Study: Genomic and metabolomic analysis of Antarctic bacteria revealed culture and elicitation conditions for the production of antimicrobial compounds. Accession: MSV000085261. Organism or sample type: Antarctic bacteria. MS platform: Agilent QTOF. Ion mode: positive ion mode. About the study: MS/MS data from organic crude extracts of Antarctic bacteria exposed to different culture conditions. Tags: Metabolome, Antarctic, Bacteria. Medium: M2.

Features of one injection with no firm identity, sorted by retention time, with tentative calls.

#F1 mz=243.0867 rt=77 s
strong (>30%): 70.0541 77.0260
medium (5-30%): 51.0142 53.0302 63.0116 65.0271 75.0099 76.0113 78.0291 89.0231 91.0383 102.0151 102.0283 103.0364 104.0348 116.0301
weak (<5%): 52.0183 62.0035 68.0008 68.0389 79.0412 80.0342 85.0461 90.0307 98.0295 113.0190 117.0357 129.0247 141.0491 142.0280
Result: C12H10N4O2, seen as [M+H]+; assigned to lumichrome, Cc1cc2nc3[nH]c(=O)[nH]c(=O)c3nc2cc1C. Class: Pteridines and derivatives. This scan alone may not settle the call.
Possible structures for C12H10N4O2 [M+H]+ (probability): lumichrome, Cc1cc2nc3[nH]c(=O)[nH]c(=O)c3nc2cc1C, p=0.91; other, p=0.09

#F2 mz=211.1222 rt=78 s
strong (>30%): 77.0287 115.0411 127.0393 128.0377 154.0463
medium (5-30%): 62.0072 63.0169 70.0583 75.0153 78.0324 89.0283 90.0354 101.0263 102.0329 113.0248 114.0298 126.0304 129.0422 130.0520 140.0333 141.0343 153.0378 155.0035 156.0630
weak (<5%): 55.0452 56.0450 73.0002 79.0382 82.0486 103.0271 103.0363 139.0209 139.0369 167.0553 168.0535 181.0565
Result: Tentative composition C14H15N2+. This scan alone may not settle the call. Some main peaks are unassigned, so the spectrum may be mixed.

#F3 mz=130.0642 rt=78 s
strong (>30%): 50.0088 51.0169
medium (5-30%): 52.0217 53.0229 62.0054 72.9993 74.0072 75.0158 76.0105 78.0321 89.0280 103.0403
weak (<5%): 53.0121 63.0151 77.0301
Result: Tentative composition C9H8N+. Some main peaks are unassigned, so the spectrum may be mixed.

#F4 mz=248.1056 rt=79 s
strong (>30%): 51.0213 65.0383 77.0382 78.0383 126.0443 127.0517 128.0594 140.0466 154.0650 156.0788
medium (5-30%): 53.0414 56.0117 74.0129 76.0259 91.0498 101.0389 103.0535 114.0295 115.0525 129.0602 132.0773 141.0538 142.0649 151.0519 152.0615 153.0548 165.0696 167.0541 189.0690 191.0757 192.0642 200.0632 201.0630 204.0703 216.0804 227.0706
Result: Losses from the precursor: CH4O to 216.0804. Fragments with one fitting formula: 142.0649 C10H8N+, 101.0389 C8H5+, 56.0117 C2H2NO+. No formula scored well. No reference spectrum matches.

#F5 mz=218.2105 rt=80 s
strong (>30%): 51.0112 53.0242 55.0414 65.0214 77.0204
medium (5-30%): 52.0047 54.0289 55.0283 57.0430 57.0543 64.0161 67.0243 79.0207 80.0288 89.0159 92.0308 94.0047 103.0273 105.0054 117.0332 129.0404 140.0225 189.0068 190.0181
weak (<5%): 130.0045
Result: Tentative composition C12H28NO2+. This scan alone may not settle the call. Some main peaks are unassigned, so the spectrum may be mixed.

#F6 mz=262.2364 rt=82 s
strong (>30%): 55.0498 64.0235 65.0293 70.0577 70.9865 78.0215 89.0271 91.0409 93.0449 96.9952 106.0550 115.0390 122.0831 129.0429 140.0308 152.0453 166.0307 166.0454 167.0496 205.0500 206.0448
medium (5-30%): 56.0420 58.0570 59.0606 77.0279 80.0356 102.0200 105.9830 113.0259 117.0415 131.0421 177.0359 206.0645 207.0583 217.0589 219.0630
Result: Tentative composition C14H32NO3+. This scan alone may not settle the call. Some main peaks are unassigned, so the spectrum may be mixed.

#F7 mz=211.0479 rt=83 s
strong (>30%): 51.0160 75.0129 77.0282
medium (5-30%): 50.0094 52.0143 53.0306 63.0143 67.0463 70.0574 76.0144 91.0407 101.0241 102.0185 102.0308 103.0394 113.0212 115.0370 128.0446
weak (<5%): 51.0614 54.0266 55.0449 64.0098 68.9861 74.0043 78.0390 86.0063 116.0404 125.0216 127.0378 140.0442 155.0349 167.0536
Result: Composition C10H8N2NaO2+; not identified further. This ion alone may not settle the call. Some main peaks are unassigned, so the spectrum may be mixed.

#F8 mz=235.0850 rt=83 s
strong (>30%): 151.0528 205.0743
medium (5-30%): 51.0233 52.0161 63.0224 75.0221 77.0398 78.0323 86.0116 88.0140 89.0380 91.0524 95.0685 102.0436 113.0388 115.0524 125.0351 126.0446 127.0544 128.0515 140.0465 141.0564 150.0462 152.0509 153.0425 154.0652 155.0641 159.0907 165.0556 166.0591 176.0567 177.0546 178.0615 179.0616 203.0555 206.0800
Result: Likely formula C15H10N2O ([M+H]+, ion C15H11N2O+).
Annotated peaks: 205.0743 = C14H9N2+ (loss of CH2O); 179.0616 = C12H7N2+ (loss of C3H4O); 154.0652 = C11H8N+ (loss of C4H3NO); 151.0528 = C12H7+ (loss of C3H4N2O); 127.0544 = C10H7+; 115.0524 = C9H7+; 113.0388 = C9H5+; 91.0524 = C7H7+; 89.0380 = C7H5+; 78.0323 = C5H4N+; 77.0398 = C6H5+; 63.0224 = C5H3+; 51.0233 = C4H3+

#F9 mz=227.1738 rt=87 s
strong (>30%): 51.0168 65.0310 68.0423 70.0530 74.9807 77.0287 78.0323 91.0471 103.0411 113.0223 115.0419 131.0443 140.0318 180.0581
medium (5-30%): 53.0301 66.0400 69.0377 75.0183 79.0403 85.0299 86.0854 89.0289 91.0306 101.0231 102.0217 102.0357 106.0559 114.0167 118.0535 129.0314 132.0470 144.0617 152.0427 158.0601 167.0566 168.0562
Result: Tentative composition C12H23N2O2+. This scan alone may not settle the call. Some main peaks are unassigned, so the spectrum may be mixed.

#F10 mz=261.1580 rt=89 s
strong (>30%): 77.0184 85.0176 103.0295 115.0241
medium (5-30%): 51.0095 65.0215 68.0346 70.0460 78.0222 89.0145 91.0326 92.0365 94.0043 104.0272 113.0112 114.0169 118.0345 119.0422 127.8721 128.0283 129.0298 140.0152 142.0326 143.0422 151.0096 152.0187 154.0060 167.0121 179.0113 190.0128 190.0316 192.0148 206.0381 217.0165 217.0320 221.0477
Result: Tentative composition C15H21N2O2+. This scan alone may not settle the call. Some main peaks are unassigned, so the spectrum may be mixed.

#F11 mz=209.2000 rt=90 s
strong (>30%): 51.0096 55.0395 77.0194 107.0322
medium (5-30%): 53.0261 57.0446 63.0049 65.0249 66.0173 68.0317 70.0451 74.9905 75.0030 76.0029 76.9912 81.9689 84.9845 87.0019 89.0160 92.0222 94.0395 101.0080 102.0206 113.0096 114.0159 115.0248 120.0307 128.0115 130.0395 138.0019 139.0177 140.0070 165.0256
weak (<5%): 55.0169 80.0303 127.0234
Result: Composition C13H25N2+; not identified further. This scan alone may not settle the call. Some main peaks are unassigned, so the spectrum may be mixed.

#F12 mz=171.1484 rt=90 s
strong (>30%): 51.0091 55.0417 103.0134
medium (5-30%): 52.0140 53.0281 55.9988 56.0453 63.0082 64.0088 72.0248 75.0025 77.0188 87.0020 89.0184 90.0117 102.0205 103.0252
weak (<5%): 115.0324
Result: Composition C9H19N2O+; not identified further. This scan alone may not settle the call. Some main peaks are unassigned, so the spectrum may be mixed.

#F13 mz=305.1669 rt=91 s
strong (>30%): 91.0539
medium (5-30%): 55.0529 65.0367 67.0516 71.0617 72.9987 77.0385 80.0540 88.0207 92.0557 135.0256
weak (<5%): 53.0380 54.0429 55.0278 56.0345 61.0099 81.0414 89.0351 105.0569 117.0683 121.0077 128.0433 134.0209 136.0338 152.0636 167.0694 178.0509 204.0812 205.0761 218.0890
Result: Fragments with one fitting formula: 77.0385 C6H5+, 71.0617 C3H7N2+, 55.0529 C4H7+. Ranked ion formulas (unconfirmed): C17H25N2OS+ (67% of fragment height). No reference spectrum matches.

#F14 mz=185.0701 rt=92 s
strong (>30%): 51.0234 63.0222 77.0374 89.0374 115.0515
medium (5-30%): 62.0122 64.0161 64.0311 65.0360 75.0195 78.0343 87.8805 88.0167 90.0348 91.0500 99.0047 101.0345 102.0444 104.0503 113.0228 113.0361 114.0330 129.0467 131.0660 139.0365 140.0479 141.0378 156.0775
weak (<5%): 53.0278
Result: Likely formula C11H8N2O ([M+H]+, ion C11H9N2O+).
Annotated peaks: 140.0479 = C10H6N+ (loss of CH3NO); 90.0348 = C6H4N+ (loss of C5H5NO); 89.0374 = C7H5+ (loss of C4H4N2O); 78.0343 = C5H4N+; 77.0374 = C6H5+; 63.0222 = C5H3+; 51.0234 = C4H3+

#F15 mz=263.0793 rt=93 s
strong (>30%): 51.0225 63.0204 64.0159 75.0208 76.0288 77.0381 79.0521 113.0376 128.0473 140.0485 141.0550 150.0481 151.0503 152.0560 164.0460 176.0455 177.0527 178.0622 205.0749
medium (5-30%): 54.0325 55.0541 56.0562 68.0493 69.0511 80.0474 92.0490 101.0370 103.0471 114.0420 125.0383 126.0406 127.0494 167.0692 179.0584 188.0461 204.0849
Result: Tentative composition C16H11N2O2+. This ion alone may not settle the call. Some main peaks are unassigned, so the spectrum may be mixed.

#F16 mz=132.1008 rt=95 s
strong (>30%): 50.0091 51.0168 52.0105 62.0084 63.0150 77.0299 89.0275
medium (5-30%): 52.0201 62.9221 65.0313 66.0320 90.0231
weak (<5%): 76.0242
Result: Composition C6H14NO2+; not identified further. This scan alone may not settle the call. Some main peaks are unassigned, so the spectrum may be mixed.
